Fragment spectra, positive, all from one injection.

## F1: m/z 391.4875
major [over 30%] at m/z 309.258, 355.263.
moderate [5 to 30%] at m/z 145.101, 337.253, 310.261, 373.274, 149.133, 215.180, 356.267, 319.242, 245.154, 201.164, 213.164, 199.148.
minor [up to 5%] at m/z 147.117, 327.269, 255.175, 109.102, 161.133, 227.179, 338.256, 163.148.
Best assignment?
Small ions: 149.133 C11H17+, 145.101 C11H13+. Elutes at 15.2 min.

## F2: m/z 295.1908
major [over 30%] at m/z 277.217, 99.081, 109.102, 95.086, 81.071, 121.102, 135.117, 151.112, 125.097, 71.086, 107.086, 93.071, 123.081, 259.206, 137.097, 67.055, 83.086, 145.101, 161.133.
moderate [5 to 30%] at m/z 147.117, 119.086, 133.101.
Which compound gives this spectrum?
Tentative composition C17H27O4+. Elutes at 15.1 min.
Peak assignments: 161.133 = C12H17+ (loss of C5H10O4) | 151.112 = C10H15O+ (loss of C7H12O3) | 147.117 = C11H15+ (loss of C6H12O4) | 145.101 = C11H13+ (loss of C6H14O4) | 137.097 = C9H13O+ (loss of C8H14O3) | 135.117 = C10H15+ (loss of C7H12O4) | 133.101 = C10H13+ (loss of C7H14O4) | 125.097 = C8H13O+ (loss of C9H14O3) | 123.081 = C8H11O+ (loss of C9H16O3) | 121.102 = C9H13+ (loss of C8H14O4) | 119.086 = C9H11+ (loss of C8H16O4) | 109.102 = C8H13+ (loss of C9H14O4) | 107.086 = C8H11+ (loss of C9H16O4) | 99.081 = C6H11O+ (loss of C11H16O3) | 95.086 = C7H11+ | 93.071 = C7H9+ | 83.086 = C6H11+ | 81.071 = C6H9+ | 71.086 = C5H11+ | 67.055 = C5H7+

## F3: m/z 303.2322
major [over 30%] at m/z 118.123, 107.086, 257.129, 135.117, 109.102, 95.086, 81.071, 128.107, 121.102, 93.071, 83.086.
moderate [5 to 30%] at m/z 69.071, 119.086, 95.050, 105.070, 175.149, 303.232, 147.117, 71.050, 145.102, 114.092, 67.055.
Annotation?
Small ions: 147.117 C11H15+, 145.102 C11H13+, 135.117 C10H15+, 121.102 C9H13+, 119.086 C9H11+, 109.102 C8H13+, 107.086 C8H11+, 105.070 C8H9+, 95.086 C7H11+, 95.050 C6H7O+, 93.071 C7H9+, 83.086 C6H11+, 81.071 C6H9+, 71.050 C4H7O+, 69.071 C5H9+, 67.055 C5H7+. Elutes at 15.2 min.

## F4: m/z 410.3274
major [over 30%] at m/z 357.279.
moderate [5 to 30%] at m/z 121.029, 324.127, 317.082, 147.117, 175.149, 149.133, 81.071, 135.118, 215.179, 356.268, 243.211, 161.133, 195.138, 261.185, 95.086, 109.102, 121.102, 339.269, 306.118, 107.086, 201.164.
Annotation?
[M+NH4]+ of C24H40O4; probably ChenoDeoxyCholic acid, CC(CCC(=O)O)C1CCC2C3C(O)CC4CC(O)CCC4(C)C3CCC12C or a near isomer. Likely class: Steroids and steroid derivatives. Elutes at 15.1 min.
Peak assignments: 357.279 = C24H37O2+ (loss of 2 H2O + NH3) | 339.269 = C24H35O+ (loss of H9NO3) | 215.179 = C16H23+ (loss of C8H21NO4) | 201.164 = C15H21+ | 195.138 = C12H19O2+ | 175.149 = C13H19+ | 161.133 = C12H17+ | 149.133 = C11H17+ | 147.117 = C11H15+ | 135.118 = C10H15+ | 121.102 = C9H13+ | 121.029 = C7H5O2+ | 109.102 = C8H13+ | 107.086 = C8H11+ | 95.086 = C7H11+ | 81.071 = C6H9+
Possible structures for C24H40O4 [M+NH4]+ (probability): 17% Hyodeoxycholic acid, CC(CCC(=O)O)C1CCC2C3CC(O)C4CC(O)CCC4(C)C3CCC12C | 12% Deoxycholic acid, CC(CCC(=O)O)C1CCC2C3CCC4CC(O)CCC4(C)C3CC(O)C12C | 11% CC(CCC(=O)O)C1CCC2C3CCC4CC(O)CCC4(C)C3C(O)CC12C | 9% ChenoDeoxyCholic acid, CC(CCC(=O)O)C1CCC2C3C(O)CC4CC(O)CCC4(C)C3CCC12C | 8% 1beta,3alpha-Dihydroxy-5beta-cholan-24-oic Acid, CC(CCC(=O)O)C1CCC2C3CCC4CC(O)CC(O)C4(C)C3CCC12C | 43% none of these

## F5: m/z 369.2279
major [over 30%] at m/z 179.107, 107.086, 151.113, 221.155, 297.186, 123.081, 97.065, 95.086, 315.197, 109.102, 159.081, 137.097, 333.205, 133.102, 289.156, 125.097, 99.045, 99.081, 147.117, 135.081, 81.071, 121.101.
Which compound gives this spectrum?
Ion C20H33O6+, likely [M+H]+ of C20H32O6; structure open. Elutes at 15.2 min.
Peak assignments: 315.197 = C20H27O3+ (loss of 3 H2O) | 297.186 = C20H25O2+ (loss of H8O4) | 221.155 = C14H21O2+ (loss of C6H12O4) | 179.107 = C11H15O2+ (loss of C9H18O4) | 159.081 = C11H11O+ | 151.113 = C10H15O+ | 147.117 = C11H15+ | 137.097 = C9H13O+ | 135.081 = C9H11O+ | 133.102 = C10H13+ | 125.097 = C8H13O+ | 123.081 = C8H11O+ | 121.101 = C9H13+ | 109.102 = C8H13+ | 107.086 = C8H11+ | 99.081 = C6H11O+ | 99.045 = C5H7O2+ | 97.065 = C6H9O+ | 95.086 = C7H11+ | 81.071 = C6H9+

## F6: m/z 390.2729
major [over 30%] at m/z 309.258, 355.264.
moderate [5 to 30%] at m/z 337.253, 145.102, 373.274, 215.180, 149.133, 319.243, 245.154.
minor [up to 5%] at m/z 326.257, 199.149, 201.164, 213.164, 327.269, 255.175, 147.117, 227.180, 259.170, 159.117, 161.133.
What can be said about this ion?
Small ions: 149.133 C11H17+, 145.102 C11H13+. Elutes at 15.2 min.

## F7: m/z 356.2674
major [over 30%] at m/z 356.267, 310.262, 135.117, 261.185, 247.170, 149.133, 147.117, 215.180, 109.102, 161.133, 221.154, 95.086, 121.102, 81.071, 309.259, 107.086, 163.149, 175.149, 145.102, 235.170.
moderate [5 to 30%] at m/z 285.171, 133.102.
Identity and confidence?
Tentative composition C24H35O2+. The selected precursor is its M+1 isotope peak. Elutes at 15.2 min.

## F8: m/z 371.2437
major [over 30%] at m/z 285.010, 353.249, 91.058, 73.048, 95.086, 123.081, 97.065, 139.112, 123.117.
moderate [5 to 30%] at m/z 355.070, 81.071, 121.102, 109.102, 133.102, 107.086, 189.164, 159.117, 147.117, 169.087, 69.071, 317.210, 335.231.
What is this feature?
Composition C20H35O6+; not identified further. Another ion of the same compound would help confirm this. Elutes at 15.2 min.
Peak assignments: 189.164 = C14H21+ (loss of C6H14O6) | 169.087 = C9H13O3+ | 159.117 = C12H15+ | 147.117 = C11H15+ | 139.112 = C9H15O+ | 133.102 = C10H13+ | 123.117 = C9H15+ | 123.081 = C8H11O+ | 121.102 = C9H13+ | 109.102 = C8H13+ | 107.086 = C8H11+ | 97.065 = C6H9O+ | 95.086 = C7H11+ | 81.071 = C6H9+ | 69.071 = C5H9+

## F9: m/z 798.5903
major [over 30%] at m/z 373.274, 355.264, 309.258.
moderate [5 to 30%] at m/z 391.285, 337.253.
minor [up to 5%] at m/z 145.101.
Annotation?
[2M+NH4]+ of C24H38O4; probably 12-Ketolithocholic acid, CC(CCC(=O)O)C1CCC2C3CCC4CC(O)CCC4(C)C3CC(=O)C12C or a near isomer. Likely class: Steroids and steroid derivatives. Another ion of the same compound would help confirm this. Elutes at 15.2 min.
Peak assignments: 391.285 = C24H39O4+ | 373.274 = C24H37O3+ | 355.264 = C24H35O2+ | 337.253 = C24H33O+ | 309.258 = C23H33+

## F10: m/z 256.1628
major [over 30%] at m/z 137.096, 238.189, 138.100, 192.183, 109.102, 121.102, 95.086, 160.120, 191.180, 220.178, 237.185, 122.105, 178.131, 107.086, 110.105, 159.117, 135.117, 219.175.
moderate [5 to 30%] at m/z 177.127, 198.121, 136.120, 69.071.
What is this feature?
Composition C14H23O4+; not identified further. The selected precursor is its M+1 isotope peak. Elutes at 15.2 min.

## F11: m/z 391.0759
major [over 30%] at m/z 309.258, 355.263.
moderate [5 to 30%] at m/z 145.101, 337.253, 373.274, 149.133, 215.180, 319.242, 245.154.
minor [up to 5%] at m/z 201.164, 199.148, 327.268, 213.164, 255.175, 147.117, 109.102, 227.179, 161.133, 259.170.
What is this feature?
Small ions: 149.133 C11H17+, 145.101 C11H13+. Elutes at 15.3 min.

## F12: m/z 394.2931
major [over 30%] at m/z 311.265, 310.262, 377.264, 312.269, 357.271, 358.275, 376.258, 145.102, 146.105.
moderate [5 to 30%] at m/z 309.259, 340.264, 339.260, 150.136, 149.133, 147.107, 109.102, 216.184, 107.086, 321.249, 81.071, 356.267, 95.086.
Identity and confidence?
Precursor loses 3 H2O to 340.264. Small ions: 149.133 C11H17+, 145.102 C11H13+, 109.102 C8H13+, 107.086 C8H11+, 95.086 C7H11+, 81.071 C6H9+. Elutes at 15.3 min.

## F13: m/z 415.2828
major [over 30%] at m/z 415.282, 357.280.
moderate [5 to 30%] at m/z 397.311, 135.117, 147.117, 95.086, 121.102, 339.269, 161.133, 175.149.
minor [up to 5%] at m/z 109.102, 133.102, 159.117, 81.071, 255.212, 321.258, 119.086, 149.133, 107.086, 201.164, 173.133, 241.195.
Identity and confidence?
[M+Na]+ of C24H40O4; probably ChenoDeoxyCholic acid, CC(CCC(=O)O)C1CCC2C3C(O)CC4CC(O)CCC4(C)C3CCC12C or a near isomer. Likely class: Steroids and steroid derivatives. Elutes at 15.2 min.
Peak assignments: 415.282 = precursor | 255.212 = C19H27+ (loss of C5H13NaO4) | 241.195 = C18H25+ (loss of C6H15NaO4) | 201.164 = C15H21+ | 175.149 = C13H19+ | 173.133 = C13H17+ | 161.133 = C12H17+ | 159.117 = C12H15+ | 149.133 = C11H17+ | 147.117 = C11H15+ | 135.117 = C10H15+ | 133.102 = C10H13+ | 121.102 = C9H13+ | 119.086 = C9H11+ | 109.102 = C8H13+ | 107.086 = C8H11+ | 95.086 = C7H11+ | 81.071 = C6H9+

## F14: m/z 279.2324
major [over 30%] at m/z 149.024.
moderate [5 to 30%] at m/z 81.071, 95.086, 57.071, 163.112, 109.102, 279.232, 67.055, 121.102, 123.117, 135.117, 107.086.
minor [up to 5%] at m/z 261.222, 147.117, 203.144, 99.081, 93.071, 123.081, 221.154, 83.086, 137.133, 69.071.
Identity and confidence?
Tentative composition C18H31O2+. Much of the strong signal is not assigned to this ion. Elutes at 15.2 min.

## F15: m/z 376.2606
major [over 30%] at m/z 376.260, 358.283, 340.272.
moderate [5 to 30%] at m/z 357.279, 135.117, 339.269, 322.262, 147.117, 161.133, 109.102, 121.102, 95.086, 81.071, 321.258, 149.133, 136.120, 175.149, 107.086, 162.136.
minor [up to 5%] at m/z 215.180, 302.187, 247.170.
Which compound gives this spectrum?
Tentative composition C21H34N3O3+. The call may need more than this one scan. Elutes at 15.3 min.

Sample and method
Sample origin: Mus musculus
Instrument: Q-Exactive
Preparation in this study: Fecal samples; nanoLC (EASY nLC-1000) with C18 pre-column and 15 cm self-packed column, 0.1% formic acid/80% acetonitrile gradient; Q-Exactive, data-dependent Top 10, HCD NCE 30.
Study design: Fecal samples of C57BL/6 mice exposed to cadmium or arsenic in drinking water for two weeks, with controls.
Sample metadata: time: 2 weeks exposure; method: nanoLC Q-Exactive positive DDA; medium: drinking water; material: feces; strain: C57BL/6
Study: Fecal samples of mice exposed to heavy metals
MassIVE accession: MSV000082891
